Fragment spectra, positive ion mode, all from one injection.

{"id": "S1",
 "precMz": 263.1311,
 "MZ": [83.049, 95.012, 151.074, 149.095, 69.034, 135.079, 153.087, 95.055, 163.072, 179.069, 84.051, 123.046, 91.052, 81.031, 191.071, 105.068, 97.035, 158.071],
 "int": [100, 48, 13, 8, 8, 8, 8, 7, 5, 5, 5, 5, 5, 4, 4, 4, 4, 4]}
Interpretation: Candidate ion formulas, none certain: C15H19O4+, score 0.25. Elutes at 8.7 min.

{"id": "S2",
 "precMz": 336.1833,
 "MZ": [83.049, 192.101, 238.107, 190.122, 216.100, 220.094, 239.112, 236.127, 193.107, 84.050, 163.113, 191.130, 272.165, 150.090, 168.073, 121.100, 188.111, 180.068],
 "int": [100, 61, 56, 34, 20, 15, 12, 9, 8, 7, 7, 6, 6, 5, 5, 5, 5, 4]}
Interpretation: Candidate ion formulas, none certain: C18H26NO5+, score 0.88. The first would be C18H25NO5 as [M+H]+. Assuming C18H26NO5+: assigned ions: 272.165 C17H22NO2+, 238.107 C12H16NO4+, 236.127 C13H18NO3+, 220.094 C12H14NO3+, 216.100 C13H14NO2+, 192.101 C11H14NO2+, 190.122 C12H16NO+, 150.090 C9H12NO+, 121.100 C9H13+, 83.049 C5H7O+. Losses from the precursor: C6H10O4 to 190.122. Elutes at 8.6 min.

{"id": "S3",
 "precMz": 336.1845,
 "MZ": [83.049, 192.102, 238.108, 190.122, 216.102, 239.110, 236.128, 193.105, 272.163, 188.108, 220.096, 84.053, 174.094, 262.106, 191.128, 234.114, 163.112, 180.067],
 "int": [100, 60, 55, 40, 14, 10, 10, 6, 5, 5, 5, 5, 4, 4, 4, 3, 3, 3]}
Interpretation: Candidate ion formulas, none certain: C18H26NO5+, score 0.26. Losses from the precursor: C6H10O4 to 190.122. Elutes at 8.7 min.

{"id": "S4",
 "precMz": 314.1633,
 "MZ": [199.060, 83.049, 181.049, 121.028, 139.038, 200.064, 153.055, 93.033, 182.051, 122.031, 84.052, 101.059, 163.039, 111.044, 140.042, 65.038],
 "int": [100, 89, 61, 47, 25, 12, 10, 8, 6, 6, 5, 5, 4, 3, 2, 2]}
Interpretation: Candidate ion formulas, none certain: C15H24NO6+, score 0.15. Elutes at 8.4 min.

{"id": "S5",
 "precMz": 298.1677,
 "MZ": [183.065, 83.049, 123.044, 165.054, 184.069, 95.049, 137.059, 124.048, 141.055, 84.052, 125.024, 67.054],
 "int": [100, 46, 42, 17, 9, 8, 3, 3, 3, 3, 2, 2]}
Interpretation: Ion formula probably C15H24NO5+. Elutes at 8.9 min.
Annotated peaks: m/z 83.049 C5H7O+; m/z 95.049 C6H7O+; m/z 123.044 C7H7O2+; m/z 165.054 C9H9O3+; m/z 183.065 C9H11O4+

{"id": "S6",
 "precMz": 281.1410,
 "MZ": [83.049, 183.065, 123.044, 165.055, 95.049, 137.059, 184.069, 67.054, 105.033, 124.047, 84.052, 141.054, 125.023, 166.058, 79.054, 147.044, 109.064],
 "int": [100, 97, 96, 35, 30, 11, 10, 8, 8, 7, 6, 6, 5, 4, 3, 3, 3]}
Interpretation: Likely formula C15H20O5 ([M+H]+, ion C15H21O5+). Elutes at 8.9 min.
Annotated peaks: m/z 67.054 C5H7+; m/z 83.049 C5H7O+; m/z 95.049 C6H7O+; m/z 105.033 C7H5O+; m/z 123.044 C7H7O2+; m/z 125.023 C6H5O3+; m/z 137.059 C8H9O2+; m/z 141.054 C7H9O3+; m/z 165.055 C9H9O3+; m/z 183.065 C9H11O4+

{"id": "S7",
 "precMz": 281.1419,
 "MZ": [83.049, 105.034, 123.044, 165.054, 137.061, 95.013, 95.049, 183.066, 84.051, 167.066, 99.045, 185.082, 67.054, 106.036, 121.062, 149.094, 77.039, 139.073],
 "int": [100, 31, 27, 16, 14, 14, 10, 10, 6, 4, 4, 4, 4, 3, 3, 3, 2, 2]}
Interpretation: Likely formula C15H20O5 ([M+H]+, ion C15H21O5+). Elutes at 8.7 min.
Annotated peaks: m/z 83.049 C5H7O+; m/z 95.013 C5H3O2+; m/z 95.049 C6H7O+; m/z 105.034 C7H5O+; m/z 123.044 C7H7O2+; m/z 137.061 C8H9O2+; m/z 165.054 C9H9O3+; m/z 183.066 C9H11O4+

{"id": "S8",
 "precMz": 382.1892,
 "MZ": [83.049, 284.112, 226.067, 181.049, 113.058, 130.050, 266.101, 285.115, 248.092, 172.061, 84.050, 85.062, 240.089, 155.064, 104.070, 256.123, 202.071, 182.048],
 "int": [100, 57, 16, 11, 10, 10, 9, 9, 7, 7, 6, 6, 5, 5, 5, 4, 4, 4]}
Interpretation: Fragments with one fitting formula: 130.050 C5H8NO3+. Elutes at 8.7 min.

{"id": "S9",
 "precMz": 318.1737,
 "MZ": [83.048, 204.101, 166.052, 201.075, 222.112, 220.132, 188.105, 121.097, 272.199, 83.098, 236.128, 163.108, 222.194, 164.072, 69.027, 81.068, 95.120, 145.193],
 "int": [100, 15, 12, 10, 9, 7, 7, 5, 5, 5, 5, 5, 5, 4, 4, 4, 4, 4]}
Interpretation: Candidate ion formulas, none certain: C15H28NO4S+, score 0.18. Elutes at 8.6 min.

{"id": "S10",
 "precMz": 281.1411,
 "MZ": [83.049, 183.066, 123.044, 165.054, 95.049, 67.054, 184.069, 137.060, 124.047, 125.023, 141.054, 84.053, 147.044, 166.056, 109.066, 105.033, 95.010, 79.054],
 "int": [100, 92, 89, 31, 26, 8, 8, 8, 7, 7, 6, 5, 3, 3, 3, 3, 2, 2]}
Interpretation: Likely formula C15H20O5 ([M+H]+, ion C15H21O5+). Elutes at 8.8 min.
Annotated peaks: m/z 67.054 C5H7+; m/z 83.049 C5H7O+; m/z 95.049 C6H7O+; m/z 123.044 C7H7O2+; m/z 125.023 C6H5O3+; m/z 137.060 C8H9O2+; m/z 141.054 C7H9O3+; m/z 165.054 C9H9O3+; m/z 183.066 C9H11O4+

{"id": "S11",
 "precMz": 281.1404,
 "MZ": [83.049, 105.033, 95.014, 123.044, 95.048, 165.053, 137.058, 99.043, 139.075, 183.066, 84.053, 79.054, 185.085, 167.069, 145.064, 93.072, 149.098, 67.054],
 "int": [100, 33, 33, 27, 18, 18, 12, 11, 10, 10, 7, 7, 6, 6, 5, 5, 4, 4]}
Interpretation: Likely formula C15H20O5 ([M+H]+, ion C15H21O5+). Elutes at 8.7 min.
Annotated peaks: m/z 79.054 C6H7+; m/z 83.049 C5H7O+; m/z 95.014 C5H3O2+; m/z 95.048 C6H7O+; m/z 99.043 C5H7O2+; m/z 105.033 C7H5O+; m/z 123.044 C7H7O2+; m/z 137.058 C8H9O2+; m/z 139.075 C8H11O2+; m/z 145.064 C10H9O+; m/z 165.053 C9H9O3+; m/z 167.069 C9H11O3+; m/z 183.066 C9H11O4+

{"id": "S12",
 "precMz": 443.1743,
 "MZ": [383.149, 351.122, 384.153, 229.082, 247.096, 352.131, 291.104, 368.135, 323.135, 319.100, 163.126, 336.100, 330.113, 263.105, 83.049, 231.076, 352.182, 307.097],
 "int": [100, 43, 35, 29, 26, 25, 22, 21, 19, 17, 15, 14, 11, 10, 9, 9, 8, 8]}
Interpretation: Losses from the precursor: C2H4O2 to 383.149, C6H12O6 to 263.105. Elutes at 8.8 min.

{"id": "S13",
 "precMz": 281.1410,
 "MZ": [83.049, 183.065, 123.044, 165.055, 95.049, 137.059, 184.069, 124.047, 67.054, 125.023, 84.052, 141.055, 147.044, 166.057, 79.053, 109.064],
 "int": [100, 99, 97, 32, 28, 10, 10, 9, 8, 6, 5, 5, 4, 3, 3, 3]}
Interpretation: Likely formula C15H20O5 ([M+H]+, ion C15H21O5+). Elutes at 8.8 min.
Annotated peaks: m/z 67.054 C5H7+; m/z 83.049 C5H7O+; m/z 95.049 C6H7O+; m/z 123.044 C7H7O2+; m/z 125.023 C6H5O3+; m/z 137.059 C8H9O2+; m/z 141.055 C7H9O3+; m/z 165.055 C9H9O3+; m/z 183.065 C9H11O4+

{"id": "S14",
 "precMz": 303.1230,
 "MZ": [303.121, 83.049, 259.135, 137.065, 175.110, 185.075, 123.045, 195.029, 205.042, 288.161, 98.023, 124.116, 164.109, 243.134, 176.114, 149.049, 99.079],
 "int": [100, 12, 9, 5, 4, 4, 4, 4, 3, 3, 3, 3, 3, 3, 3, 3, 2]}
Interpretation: Ion formula probably C15H20NaO5+. This ion alone may not settle the call. Elutes at 8.9 min.

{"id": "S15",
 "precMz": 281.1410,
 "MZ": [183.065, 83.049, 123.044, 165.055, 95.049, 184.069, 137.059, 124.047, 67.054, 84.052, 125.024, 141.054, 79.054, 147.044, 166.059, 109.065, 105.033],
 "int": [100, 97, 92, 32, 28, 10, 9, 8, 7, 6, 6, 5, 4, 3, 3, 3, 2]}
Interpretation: Likely formula C15H20O5 ([M+H]+, ion C15H21O5+). Elutes at 8.8 min.
Annotated peaks: m/z 67.054 C5H7+; m/z 79.054 C6H7+; m/z 83.049 C5H7O+; m/z 95.049 C6H7O+; m/z 123.044 C7H7O2+; m/z 125.024 C6H5O3+; m/z 137.059 C8H9O2+; m/z 141.054 C7H9O3+; m/z 165.055 C9H9O3+; m/z 183.065 C9H11O4+

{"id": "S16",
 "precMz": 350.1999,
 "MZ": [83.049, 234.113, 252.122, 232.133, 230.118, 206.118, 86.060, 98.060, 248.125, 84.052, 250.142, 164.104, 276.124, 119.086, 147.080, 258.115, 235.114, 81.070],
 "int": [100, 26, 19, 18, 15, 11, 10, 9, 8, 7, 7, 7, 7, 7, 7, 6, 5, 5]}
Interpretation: Ion formula probably C19H28NO5+. This ion alone may not settle the call. Elutes at 8.5 min.
Annotated peaks: m/z 81.070 C6H9+; m/z 83.049 C5H7O+; m/z 86.060 C4H8NO+; m/z 98.060 C5H8NO+; m/z 119.086 C9H11+; m/z 147.080 C10H11O+; m/z 206.118 C12H16NO2+; m/z 230.118 C14H16NO2+; m/z 232.133 C14H18NO2+; m/z 234.113 C13H16NO3+; m/z 248.125 C14H18NO3+; m/z 250.142 C14H20NO3+; m/z 252.122 C13H18NO4+; m/z 276.124 C15H18NO4+

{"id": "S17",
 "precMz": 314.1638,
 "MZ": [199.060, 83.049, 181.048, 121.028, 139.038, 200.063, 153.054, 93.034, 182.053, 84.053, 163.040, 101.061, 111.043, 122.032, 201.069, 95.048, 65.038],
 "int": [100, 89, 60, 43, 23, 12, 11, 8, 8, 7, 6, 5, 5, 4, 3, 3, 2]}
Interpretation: Candidate ion formulas, none certain: C15H24NO6+, score 0.13. Fragments with one fitting formula: 101.061 C5H9O2+. Elutes at 8.4 min.

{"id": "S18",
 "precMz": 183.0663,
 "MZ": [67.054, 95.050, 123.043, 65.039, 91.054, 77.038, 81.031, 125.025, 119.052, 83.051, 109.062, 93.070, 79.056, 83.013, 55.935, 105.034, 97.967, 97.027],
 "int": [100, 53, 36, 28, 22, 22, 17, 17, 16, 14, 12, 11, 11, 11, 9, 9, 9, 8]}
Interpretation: Likely formula C9H10O4 ([M+H]+, ion C9H11O4+). Elutes at 8.8 min.
Annotated peaks: m/z 65.039 C5H5+; m/z 67.054 C5H7+; m/z 77.038 C6H5+; m/z 79.056 C6H7+; m/z 83.013 C4H3O2+; m/z 91.054 C7H7+; m/z 93.070 C7H9+; m/z 95.050 C6H7O+; m/z 97.027 C5H5O2+; m/z 105.034 C7H5O+; m/z 123.043 C7H7O2+

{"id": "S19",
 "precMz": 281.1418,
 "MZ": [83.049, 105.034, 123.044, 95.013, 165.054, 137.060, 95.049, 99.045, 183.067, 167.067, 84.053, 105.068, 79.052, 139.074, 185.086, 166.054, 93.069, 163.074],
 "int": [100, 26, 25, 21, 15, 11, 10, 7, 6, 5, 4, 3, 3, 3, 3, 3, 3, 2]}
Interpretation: Likely formula C15H20O5 ([M+H]+, ion C15H21O5+). Elutes at 8.7 min.
Annotated peaks: m/z 83.049 C5H7O+; m/z 95.013 C5H3O2+; m/z 95.049 C6H7O+; m/z 99.045 C5H7O2+; m/z 105.034 C7H5O+; m/z 123.044 C7H7O2+; m/z 137.060 C8H9O2+; m/z 165.054 C9H9O3+

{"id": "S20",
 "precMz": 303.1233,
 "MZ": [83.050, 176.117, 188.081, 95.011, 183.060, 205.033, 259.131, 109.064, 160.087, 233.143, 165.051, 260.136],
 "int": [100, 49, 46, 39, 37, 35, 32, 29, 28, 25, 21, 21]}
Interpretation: Likely formula C15H20O5 ([M+Na]+, ion C15H20NaO5+). This ion alone may not settle the call. Elutes at 8.8 min.
Annotated peaks: m/z 83.050 C5H7O+; m/z 109.064 C7H9O+; m/z 165.051 C7H10NaO3+; m/z 259.131 C14H20NaO3+

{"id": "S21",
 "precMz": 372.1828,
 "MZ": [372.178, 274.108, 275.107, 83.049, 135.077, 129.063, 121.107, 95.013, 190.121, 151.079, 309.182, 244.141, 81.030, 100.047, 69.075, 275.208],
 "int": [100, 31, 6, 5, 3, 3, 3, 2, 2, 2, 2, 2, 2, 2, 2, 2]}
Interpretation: Ion formula probably C21H26NO5+. Elutes at 8.8 min.
Annotated peaks: m/z 83.049 C5H7O+; m/z 95.013 C5H3O2+; m/z 190.121 C12H16NO+; m/z 274.108 C15H16NO4+; m/z 275.107 C19H15O2+; m/z 372.178 C21H26NO5+ precursor

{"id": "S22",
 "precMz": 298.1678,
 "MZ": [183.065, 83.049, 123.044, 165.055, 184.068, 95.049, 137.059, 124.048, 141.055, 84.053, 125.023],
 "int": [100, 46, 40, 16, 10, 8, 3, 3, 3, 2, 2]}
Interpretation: Ion formula probably C15H24NO5+. Elutes at 8.9 min.
Annotated peaks: m/z 83.049 C5H7O+; m/z 95.049 C6H7O+; m/z 123.044 C7H7O2+; m/z 165.055 C9H9O3+; m/z 183.065 C9H11O4+

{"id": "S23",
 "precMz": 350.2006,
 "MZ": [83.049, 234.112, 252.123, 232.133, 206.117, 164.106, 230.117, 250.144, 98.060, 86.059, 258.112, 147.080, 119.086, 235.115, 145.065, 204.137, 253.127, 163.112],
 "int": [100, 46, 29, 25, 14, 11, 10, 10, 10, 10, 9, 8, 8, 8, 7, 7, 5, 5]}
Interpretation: Ion formula probably C19H28NO5+. This ion alone may not settle the call. Elutes at 8.6 min.
Annotated peaks: m/z 83.049 C5H7O+; m/z 86.059 C4H8NO+; m/z 98.060 C5H8NO+; m/z 119.086 C9H11+; m/z 145.065 C10H9O+; m/z 147.080 C10H11O+; m/z 163.112 C11H15O+; m/z 164.106 C10H14NO+; m/z 204.137 C13H18NO+; m/z 206.117 C12H16NO2+; m/z 230.117 C14H16NO2+; m/z 232.133 C14H18NO2+; m/z 234.112 C13H16NO3+; m/z 250.144 C14H20NO3+; m/z 252.123 C13H18NO4+

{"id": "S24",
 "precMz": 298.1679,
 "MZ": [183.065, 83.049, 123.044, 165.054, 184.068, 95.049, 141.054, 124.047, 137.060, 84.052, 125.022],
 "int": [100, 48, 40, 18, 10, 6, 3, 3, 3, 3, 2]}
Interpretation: Ion formula probably C15H24NO5+. Elutes at 8.9 min.
Annotated peaks: m/z 83.049 C5H7O+; m/z 95.049 C6H7O+; m/z 123.044 C7H7O2+; m/z 165.054 C9H9O3+; m/z 183.065 C9H11O4+

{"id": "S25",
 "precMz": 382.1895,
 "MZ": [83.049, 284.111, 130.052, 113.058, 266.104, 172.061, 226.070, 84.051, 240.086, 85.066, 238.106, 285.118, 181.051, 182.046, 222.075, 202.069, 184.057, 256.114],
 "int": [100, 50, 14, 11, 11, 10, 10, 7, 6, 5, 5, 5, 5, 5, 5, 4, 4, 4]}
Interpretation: Fragments with one fitting formula: 85.066 C5H9O+. Elutes at 8.7 min.

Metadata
The study covers: Myoporeae, Eremophila, Bontia daphnoides, Myoporum
Acquired on: micrOTOF-Q II
Study design: Leaf extracts of 291 species and subspecies of the plant tribe Myoporeae, mainly Eremophila, were profiled by untargeted LC-MS/MS to build a molecular network of chemical diversity. Samples are grouped by phylogenetic clade, leaf traits, pollination, distribution and traditional use. Pooled QC samples are included.
Material: leaf extract
Study: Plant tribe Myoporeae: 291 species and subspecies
Tags: Eremophila, Scrophulariaceae, Myoporeae, diterpenoid, serrulatane, viscidane
